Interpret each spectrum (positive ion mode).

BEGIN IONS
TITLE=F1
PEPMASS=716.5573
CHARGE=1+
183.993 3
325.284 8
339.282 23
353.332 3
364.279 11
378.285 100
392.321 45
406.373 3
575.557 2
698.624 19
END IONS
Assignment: Ion formula probably C40H79NO7P+. Retention time: 60.0 min.

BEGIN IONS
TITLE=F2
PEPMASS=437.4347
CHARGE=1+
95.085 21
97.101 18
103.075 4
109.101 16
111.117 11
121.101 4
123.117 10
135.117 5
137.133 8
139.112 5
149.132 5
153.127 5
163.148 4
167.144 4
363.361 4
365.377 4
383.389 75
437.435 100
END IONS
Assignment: Ranked ion formulas (unconfirmed): C29H57O2+, score 0.90. Under C29H57O2+: assigned ions: 383.389 C25H51O2+, 365.377 C25H49O+, 363.361 C25H47O+, 167.144 C11H19O+, 163.148 C12H19+, 153.127 C10H17O+, 149.132 C11H17+, 139.112 C9H15O+, 137.133 C10H17+, 135.117 C10H15+, 123.117 C9H15+, 121.101 C9H13+, 111.117 C8H15+, 109.101 C8H13+, 103.075 C5H11O2+, 97.101 C7H13+, 95.085 C7H11+. Retention time: 59.9 min.

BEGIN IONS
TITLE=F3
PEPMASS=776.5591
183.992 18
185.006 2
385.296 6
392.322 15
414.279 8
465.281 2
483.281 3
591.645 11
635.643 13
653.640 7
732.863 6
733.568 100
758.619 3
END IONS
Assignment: Ion formula probably C45H79NO7P+. A better scan would help confirm this. Much of the strong signal is not assigned to this ion. Retention time: 59.6 min.

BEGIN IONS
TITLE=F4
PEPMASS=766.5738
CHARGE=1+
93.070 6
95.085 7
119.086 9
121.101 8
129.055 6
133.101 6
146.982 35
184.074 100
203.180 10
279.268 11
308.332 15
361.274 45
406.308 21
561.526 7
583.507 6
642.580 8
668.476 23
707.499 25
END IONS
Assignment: Ion formula probably C44H81NO7P+. Estimated probability 0.80. Retention time: 60.2 min.
Peak assignments: 93.070 = C7H9+ | 95.085 = C7H11+ | 119.086 = C9H11+ | 121.101 = C9H13+ | 129.055 = C6H9O3+ | 133.101 = C10H13+ | 184.074 = C5H15NO4P+ | 203.180 = C15H23+ | 279.268 = C19H35O+ | 308.332 = C21H42N+ | 361.274 = C23H37O3+ | 406.308 = C21H45NO4P+ | 561.526 = C37H69O3+ | 583.507 = C39H67O3+ | 668.476 = C38H69O7P+• | 707.499 = C41H72O7P+ (loss of C3H9N)

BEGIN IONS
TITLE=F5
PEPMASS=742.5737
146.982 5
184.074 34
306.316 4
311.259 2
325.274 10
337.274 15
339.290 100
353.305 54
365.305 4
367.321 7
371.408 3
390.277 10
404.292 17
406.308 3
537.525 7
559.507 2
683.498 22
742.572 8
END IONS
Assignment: Ion formula probably C42H81NO7P+. Retention time: 59.6 min.
Peak assignments: 184.074 = C5H15NO4P+ | 325.274 = C20H37O3+ | 337.274 = C21H37O3+ | 339.290 = C21H39O3+ | 353.305 = C22H41O3+ | 365.305 = C23H41O3+ | 367.321 = C23H43O3+ | 390.277 = C20H41NO4P+ | 404.292 = C21H43NO4P+ | 537.525 = C35H69O3+ | 742.572 = C42H81NO7P+ (precursor)

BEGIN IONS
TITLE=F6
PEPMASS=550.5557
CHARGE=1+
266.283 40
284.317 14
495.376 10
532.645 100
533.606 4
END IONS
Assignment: Ion formula probably C36H72NO2+. Much of the strong signal is not assigned to this ion. Retention time: 59.5 min.

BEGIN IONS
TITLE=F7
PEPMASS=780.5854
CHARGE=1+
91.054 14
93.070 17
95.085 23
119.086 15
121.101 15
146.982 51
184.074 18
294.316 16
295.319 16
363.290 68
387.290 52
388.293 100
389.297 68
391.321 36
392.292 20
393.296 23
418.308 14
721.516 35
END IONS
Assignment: Fragments with one fitting formula: 121.101 C9H13+, 119.086 C9H11+, 95.085 C7H11+, 93.070 C7H9+, 91.054 C7H7+. Retention time: 59.6 min.

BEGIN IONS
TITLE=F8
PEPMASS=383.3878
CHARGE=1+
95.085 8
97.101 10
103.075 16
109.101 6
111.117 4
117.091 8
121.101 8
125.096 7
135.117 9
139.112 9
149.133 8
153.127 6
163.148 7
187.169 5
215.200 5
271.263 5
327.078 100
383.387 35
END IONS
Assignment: Ion C25H51O2+, likely [M+H]+ of C25H50O2; structure open. Retention time: 59.9 min.

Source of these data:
Organism or sample type: Homo sapiens
Mass spectrometer: LTQ Orbitrap Velos
Material: Calu-3 2B4 cells
Treatment: MERS-CoV delta16 mutant infection
Time: 18 hours
Method: lipidomics, positive mode
Dataset: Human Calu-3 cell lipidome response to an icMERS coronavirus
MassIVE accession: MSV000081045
